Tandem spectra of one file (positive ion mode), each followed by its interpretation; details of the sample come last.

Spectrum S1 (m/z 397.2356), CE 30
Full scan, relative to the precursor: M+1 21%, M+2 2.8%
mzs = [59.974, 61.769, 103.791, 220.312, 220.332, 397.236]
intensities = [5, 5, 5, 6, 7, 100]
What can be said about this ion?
Composition C20H38KO5+; not identified further. Another ion of the same compound would help confirm this. It comes off at 0.9 min.

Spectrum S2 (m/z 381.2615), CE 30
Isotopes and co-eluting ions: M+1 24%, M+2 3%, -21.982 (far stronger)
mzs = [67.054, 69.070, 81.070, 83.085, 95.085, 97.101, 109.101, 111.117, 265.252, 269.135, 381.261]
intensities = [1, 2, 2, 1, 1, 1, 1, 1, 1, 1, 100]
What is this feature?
Likely formula C20H38O5 ([M+Na]+, ion C20H38NaO5+). Another ion of the same compound would help confirm this. It comes off at 0.9 min.
Peaks:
  67.054: C5H7+
  69.070: C5H9+
  81.070: C6H9+
  83.085: C6H11+
  95.085: C7H11+
  97.101: C7H13+
  109.101: C8H13+
  111.117: C8H15+
  265.252: C18H33O+
  381.261: C20H38NaO5+ precursor

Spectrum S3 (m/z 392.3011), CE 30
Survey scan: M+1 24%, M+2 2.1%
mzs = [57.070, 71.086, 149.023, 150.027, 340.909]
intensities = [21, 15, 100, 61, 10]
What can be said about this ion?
Fragments with one fitting formula: 71.086 C5H11+, 57.070 C4H9+. It comes off at 0.9 min.

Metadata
Organism: Arabidopsis thaliana
Mass spectrometer: Thermo Q Exactive HF hybrid Orbitrap
Method: HILIC amide, positive mode
Material: plant tissue
Study: Arabidopsis Nit1 knockout metabolomics
Accession: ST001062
